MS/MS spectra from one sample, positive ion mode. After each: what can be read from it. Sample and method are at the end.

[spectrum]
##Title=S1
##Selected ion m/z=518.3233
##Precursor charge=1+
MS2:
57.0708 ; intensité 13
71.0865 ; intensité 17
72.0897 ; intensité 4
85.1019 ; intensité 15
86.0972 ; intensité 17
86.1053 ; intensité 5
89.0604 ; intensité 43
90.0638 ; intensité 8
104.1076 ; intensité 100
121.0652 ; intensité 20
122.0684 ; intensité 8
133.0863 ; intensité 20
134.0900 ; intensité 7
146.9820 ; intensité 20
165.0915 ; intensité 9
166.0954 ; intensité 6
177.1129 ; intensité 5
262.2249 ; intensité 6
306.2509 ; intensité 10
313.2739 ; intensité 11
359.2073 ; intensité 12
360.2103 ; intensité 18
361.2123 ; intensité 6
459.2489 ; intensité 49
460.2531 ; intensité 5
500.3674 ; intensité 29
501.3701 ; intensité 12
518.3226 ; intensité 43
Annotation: Likely the lipid LPC 16:0 (C24H50NO7P, [M+Na]+). Estimated probability 0.85. tR 102 s.
Peaks:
- 57.0708 C4H9+
- 71.0865 C5H11+
- 85.1019 C6H13+
- 86.0972 C5H12N+
- 104.1076 C5H14NO+
- 121.0652 C8H9O+
- 146.9820 C2H5NaO4P+
- 165.0915 C10H13O2+
- 518.3226 C24H50NNaO7P+ precursor

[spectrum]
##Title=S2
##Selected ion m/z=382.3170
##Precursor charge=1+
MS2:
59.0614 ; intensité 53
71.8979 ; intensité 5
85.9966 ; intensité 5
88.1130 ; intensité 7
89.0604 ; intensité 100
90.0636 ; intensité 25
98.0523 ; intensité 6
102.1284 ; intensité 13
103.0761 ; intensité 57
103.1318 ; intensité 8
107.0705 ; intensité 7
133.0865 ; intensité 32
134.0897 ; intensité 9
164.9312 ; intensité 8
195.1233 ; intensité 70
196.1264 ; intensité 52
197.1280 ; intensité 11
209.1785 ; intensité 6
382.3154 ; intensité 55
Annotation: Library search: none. Formula: undetermined. Fragments with one fitting formula: 133.0865 C6H13O3+, 107.0705 C4H11O3+, 103.0761 C5H11O2+, 102.1284 C6H16N+, 89.0604 C4H9O2+. Commonly read as 133.0865 (polyethylene glycol unit), 89.0604 (polyethylene glycol unit), though other structures fit. tR 106 s.

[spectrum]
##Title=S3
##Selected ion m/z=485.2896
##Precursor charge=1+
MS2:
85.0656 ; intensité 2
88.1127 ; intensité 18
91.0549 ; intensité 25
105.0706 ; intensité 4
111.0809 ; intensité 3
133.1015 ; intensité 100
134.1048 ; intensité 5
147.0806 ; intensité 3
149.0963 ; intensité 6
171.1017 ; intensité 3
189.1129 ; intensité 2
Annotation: Likely CCCc1ccc(C2OC(C(O)CO)C3OC(c4ccc(CCC)cc4)OC(CCC)C3O2)cc1 (C29H40O6, [M+H]+). Estimated probability 0.74. tR 100 s.
Candidates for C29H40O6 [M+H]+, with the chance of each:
- CCCc1ccc(C2OC(C(O)CO)C3OC(c4ccc(CCC)cc4)OC(CCC)C3O2)cc1, p=0.74
- none of these, p=0.26
Peaks:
- 91.0549 C7H7+ benzyl/tropylium
- 105.0706 C8H9+
- 133.1015 C10H13+
- 149.0963 C10H13O+

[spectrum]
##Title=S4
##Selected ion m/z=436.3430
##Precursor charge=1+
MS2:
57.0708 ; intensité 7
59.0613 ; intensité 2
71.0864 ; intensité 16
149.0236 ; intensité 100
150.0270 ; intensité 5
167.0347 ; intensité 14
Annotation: Ion C26H46NO4+, likely [M+NH4]+ of C26H42O4; structure open. Estimated probability 0.92. tR 108 s.
Candidates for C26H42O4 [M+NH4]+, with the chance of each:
- Dinonyl phthalate, CCCCCCCCCOC(=O)c1ccccc1C(=O)OCCCCCCCCC, p=0.11
- Octyl decyl phthalate, CCCCCCCCCCOC(=O)c1ccccc1C(=O)OCCCCCCCC, p=0.05
- 1-O-heptyl 2-O-undecyl benzene-1,2-dicarboxylate, CCCCCCCCCCCOC(=O)c1ccccc1C(=O)OCCCCCCC, p=0.04
- bis(2-ethylheptyl) benzene-1,2-dicarboxylate, CCCCCC(CC)COC(=O)c1ccccc1C(=O)OCC(CC)CCCCC, p=0.03
- none of these, p=0.77
Peaks:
- 57.0708 C4H9+
- 71.0864 C5H11+
- 149.0236 C8H5O3+
- 167.0347 C8H7O4+

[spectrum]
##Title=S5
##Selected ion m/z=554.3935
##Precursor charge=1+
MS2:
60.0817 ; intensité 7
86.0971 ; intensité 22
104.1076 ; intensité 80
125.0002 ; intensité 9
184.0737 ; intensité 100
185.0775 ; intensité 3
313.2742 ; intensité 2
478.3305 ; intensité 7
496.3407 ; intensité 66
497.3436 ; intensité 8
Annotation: Ion C26H57N3O7P+, likely [M+NH4]+ of C26H53N2O7P; structure open. Estimated probability 0.72. tR 102 s.
Peaks:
- 60.0817 C3H10N+
- 86.0971 C5H12N+
- 104.1076 C5H14NO+
- 125.0002 C2H6O4P+
- 184.0737 C5H15NO4P+
- 478.3305 C24H49NO6P+

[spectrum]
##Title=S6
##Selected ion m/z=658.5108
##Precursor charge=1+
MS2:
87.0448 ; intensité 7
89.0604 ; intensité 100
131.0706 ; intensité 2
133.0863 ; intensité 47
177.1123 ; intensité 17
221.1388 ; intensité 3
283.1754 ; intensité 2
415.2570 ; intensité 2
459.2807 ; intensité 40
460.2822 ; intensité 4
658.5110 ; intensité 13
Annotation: Ion C33H72NO11+, likely [M+NH4]+ of C33H68O11; structure open. Class: Organooxygen compounds. Estimated probability 0.78. tR 105 s.
Candidates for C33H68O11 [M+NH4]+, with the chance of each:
- C13-Alcohol-10-ethoxylate, CCCCCCCCCCCCCOCCOCCOCCOCCOCCOCCOCCOCCOCCOCCO, p=0.23
- CCCCCCCCCCCC(C)OCCOCCOCCOCCOCCOCCOCCOCCOCCOCCO, p=0.20
- CC(C)CCCCCCCCCCOCCOCCOCCOCCOCCOCCOCCOCCOCCOCCO, p=0.05
- none of these, p=0.52
Peaks:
- 87.0448 C4H7O2+
- 89.0604 C4H9O2+
- 133.0863 C6H13O3+
- 177.1123 C8H17O4+
- 658.5110 C33H72NO11+ precursor

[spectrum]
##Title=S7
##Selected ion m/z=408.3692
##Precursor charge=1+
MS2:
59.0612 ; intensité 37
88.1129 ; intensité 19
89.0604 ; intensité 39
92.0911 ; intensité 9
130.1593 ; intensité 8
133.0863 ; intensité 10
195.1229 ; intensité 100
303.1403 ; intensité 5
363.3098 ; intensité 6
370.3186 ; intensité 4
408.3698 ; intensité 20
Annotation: Ion C22H50NO5+, likely [M+NH4]+ of C22H46O5; structure open. Estimated probability 0.80. tR 107 s.
Candidates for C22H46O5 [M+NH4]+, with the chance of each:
- 2-[2-[2-(2-tetradecoxyethoxy)ethoxy]ethoxy]ethanol, CCCCCCCCCCCCCCOCCOCCOCCOCCO, p=0.21
- CCCCCCCCCCCCC(C)OCCOCCOCCOCCO (in silico), p=0.03
- none of these, p=0.76
Peaks:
- 195.1229 C8H19O5+
- 408.3698 C22H50NO5+ precursor

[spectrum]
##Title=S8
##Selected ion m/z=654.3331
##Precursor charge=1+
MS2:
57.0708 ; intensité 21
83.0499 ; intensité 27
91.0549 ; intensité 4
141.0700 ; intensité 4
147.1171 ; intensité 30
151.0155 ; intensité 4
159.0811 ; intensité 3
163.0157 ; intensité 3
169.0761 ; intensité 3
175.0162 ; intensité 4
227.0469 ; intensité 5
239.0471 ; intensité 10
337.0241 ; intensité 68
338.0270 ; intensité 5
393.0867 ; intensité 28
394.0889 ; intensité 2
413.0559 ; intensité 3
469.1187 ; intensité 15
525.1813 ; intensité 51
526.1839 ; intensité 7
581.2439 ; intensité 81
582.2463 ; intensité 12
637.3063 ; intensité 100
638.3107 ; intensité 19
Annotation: Ion formula probably C33H54NO8P2+. tR 108 s.

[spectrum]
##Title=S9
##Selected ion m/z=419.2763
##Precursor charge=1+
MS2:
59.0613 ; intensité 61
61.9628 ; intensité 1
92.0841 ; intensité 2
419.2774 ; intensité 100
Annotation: Ion formula probably C23H40NaO5+. This ion alone may not settle the call. tR 101 s.

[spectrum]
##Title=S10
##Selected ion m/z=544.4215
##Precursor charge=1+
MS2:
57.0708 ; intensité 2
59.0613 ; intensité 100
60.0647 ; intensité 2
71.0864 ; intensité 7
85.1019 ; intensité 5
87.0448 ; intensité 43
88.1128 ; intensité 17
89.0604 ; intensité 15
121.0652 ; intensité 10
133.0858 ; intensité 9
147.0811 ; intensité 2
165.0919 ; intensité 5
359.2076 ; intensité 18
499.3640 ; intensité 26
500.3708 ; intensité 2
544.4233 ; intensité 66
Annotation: Ion C30H58NO7+, likely [M+NH4]+ of C30H54O7; structure open. Estimated probability 0.86. tR 103 s.
Peaks:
- 71.0864 C5H11+
- 85.1019 C6H13+
- 87.0448 C4H7O2+
- 121.0652 C8H9O+
- 165.0919 C10H13O2+
- 359.2076 C18H31O7+
- 499.3640 C28H51O7+
- 544.4233 C30H58NO7+ precursor

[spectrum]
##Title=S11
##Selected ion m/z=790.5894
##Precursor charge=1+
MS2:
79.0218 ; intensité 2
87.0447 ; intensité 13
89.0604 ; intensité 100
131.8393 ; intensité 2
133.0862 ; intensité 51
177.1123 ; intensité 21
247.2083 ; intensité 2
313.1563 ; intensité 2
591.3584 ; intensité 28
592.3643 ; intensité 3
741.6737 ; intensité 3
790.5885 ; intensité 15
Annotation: Ion C39H84NO14+, likely [M+NH4]+ of C39H80O14; structure open. Class: Organooxygen compounds. Estimated probability 0.76. tR 104 s.
Candidates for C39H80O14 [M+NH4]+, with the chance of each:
- CCCCCCCCCCCCCOCCOCCOCCOCCOCCOCCOCCOCCOCCOCCOCCOCCOCCO, p=0.30
- CCCCCCCCCCCC(C)OCCOCCOCCOCCOCCOCCOCCOCCOCCOCCOCCOCCOCCO (in silico), p=0.04
- CC(C)CCCCCCCCCCOCCOCCOCCOCCOCCOCCOCCOCCOCCOCCOCCOCCOCCO, p=0.04
- none of these, p=0.62
Peaks:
- 87.0447 C4H7O2+
- 89.0604 C4H9O2+
- 133.0862 C6H13O3+
- 177.1123 C8H17O4+
- 790.5885 C39H84NO14+ precursor

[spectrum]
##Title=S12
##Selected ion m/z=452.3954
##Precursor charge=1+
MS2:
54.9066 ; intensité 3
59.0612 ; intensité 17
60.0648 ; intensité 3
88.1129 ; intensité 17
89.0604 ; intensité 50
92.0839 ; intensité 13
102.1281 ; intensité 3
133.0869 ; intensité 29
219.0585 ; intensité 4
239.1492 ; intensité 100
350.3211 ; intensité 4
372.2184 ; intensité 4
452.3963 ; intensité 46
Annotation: Tentatively CCCCCCCCCCCCCCOCCOCCOCCOCCOCCO or a related isomer (C24H50O6, [M+NH4]+). Estimated probability 0.67. tR 104 s.
Candidates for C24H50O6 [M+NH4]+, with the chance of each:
- CCCCCCCCCCCCCCOCCOCCOCCOCCOCCO, p=0.67
- none of these, p=0.33
Peaks:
- 239.1492 C10H23O6+
- 452.3963 C24H54NO6+ precursor

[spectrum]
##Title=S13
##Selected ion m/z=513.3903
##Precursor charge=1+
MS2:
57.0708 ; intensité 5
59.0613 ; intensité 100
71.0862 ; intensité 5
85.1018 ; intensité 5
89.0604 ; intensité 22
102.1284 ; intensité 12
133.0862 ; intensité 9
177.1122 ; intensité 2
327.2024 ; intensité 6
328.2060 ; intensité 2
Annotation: Ion formula probably C28H53N2O6+. This ion alone may not settle the call. Estimated probability 0.70. tR 102 s.
Peaks:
- 57.0708 C4H9+
- 59.0613 C2H7N2+
- 71.0862 C5H11+
- 85.1018 C6H13+
- 102.1284 C6H16N+

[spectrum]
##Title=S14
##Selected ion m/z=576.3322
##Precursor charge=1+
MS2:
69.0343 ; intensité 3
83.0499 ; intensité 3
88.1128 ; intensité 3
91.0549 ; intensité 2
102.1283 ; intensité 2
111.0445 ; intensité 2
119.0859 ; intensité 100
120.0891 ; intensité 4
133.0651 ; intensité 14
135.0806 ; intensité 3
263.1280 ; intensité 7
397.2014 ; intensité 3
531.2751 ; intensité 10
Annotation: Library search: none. Formula: undetermined. Fragments with one fitting formula: 133.0651 C9H9O+, 119.0859 C9H11+. tR 101 s.

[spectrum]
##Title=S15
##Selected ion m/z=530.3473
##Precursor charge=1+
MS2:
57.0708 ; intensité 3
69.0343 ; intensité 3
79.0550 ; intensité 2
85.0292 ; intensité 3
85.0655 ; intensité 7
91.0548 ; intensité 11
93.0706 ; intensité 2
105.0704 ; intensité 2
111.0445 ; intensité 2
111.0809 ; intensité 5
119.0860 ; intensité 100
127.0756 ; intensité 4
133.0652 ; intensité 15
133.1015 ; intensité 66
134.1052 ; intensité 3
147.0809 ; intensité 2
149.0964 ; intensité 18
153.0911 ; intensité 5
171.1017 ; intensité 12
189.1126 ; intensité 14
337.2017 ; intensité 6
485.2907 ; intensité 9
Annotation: Ion C31H48NO6+, likely [M+NH4]+ of C31H44O6; structure open. A better scan would help confirm this. Estimated probability 0.83. tR 100 s.
Peaks:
- 85.0655 C5H9O+
- 91.0548 C7H7+
- 111.0809 C7H11O+
- 119.0860 C9H11+
- 133.0652 C9H9O+
- 133.1015 C10H13+
- 149.0964 C10H13O+
- 153.0911 C9H13O2+
- 171.1017 C9H15O3+
- 189.1126 C9H17O4+
- 337.2017 C19H29O5+
- 485.2907 C29H41O6+

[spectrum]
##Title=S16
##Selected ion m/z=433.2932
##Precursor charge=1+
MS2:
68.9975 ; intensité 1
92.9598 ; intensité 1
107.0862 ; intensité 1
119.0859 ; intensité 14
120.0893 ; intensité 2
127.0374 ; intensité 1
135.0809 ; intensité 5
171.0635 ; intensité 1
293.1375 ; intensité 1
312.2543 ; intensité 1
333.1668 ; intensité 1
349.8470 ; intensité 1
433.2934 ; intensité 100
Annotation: Ion C24H42NaO5+, likely [M+Na]+ of C24H42O5; structure open. This ion alone may not settle the call. Estimated probability 0.89. tR 105 s.
Peaks:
- 68.9975 C3HO2+
- 107.0862 C8H11+
- 119.0859 C9H11+
- 127.0374 C4H8NaO3+
- 135.0809 C9H11O+
- 171.0635 C6H12NaO4+
- 293.1375 C14H22NaO5+
- 433.2934 C24H42NaO5+ precursor

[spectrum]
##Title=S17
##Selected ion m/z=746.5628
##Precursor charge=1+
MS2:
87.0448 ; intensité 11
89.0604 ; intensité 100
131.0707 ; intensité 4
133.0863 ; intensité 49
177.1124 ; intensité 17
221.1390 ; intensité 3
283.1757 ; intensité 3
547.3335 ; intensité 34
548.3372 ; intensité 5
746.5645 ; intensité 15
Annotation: Ion formula probably C37H80NO13+. Estimated probability 0.66. tR 103 s.
Candidates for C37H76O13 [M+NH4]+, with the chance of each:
- CCCCCCCCCCCCCOCCOCCOCCOCCOCCOCCOCCOCCOCCOCCOCCOCCO, p=0.16
- CCCCCCCCCCCC(C)OCCOCCOCCOCCOCCOCCOCCOCCOCCOCCOCCOCCO (in silico), p=0.06
- none of these, p=0.78
Peaks:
- 87.0448 C4H7O2+
- 89.0604 C4H9O2+
- 133.0863 C6H13O3+
- 177.1124 C8H17O4+
- 746.5645 C37H80NO13+ precursor

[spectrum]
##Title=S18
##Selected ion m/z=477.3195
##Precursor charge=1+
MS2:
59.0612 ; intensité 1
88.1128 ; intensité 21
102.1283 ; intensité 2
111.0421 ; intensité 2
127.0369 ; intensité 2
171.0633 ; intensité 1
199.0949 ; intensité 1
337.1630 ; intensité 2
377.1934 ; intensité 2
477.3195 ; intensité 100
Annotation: Ion formula probably C26H46NaO6+. This ion alone may not settle the call. tR 105 s.

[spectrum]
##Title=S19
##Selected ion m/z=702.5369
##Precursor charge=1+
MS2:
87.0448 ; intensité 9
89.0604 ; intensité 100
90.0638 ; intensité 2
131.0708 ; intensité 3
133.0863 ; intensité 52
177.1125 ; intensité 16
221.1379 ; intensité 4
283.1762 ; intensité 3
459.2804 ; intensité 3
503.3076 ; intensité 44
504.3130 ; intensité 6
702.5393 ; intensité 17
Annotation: Ion C35H76NO12+, likely [M+NH4]+ of C35H72O12; structure open. Estimated probability 0.87. tR 103 s.
Candidates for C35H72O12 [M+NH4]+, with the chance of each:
- CCCCCCCCCCCCCOCCOCCOCCOCCOCCOCCOCCOCCOCCOCCOCCO, p=0.46
- CC(C)CCCCCCCCCCOCCOCCOCCOCCOCCOCCOCCOCCOCCOCCOCCO, p=0.04
- none of these, p=0.50
Peaks:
- 87.0448 C4H7O2+
- 89.0604 C4H9O2+
- 133.0863 C6H13O3+
- 177.1125 C8H17O4+
- 503.3076 C22H47O12+
- 702.5393 C35H76NO12+ precursor

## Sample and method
Source: Homo sapiens
Run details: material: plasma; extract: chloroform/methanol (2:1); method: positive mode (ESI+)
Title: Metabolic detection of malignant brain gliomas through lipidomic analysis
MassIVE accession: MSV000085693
